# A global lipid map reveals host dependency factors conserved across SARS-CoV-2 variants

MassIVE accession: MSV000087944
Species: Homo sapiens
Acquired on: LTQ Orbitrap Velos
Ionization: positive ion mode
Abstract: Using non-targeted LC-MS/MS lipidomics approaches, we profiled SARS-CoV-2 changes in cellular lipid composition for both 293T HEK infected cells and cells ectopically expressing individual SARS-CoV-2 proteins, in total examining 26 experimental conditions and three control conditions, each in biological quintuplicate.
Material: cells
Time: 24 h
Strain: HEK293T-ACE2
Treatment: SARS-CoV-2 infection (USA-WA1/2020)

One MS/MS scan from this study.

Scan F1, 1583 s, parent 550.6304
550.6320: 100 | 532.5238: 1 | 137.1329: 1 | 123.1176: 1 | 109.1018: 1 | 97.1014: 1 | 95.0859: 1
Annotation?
The ion is C38H80N+.
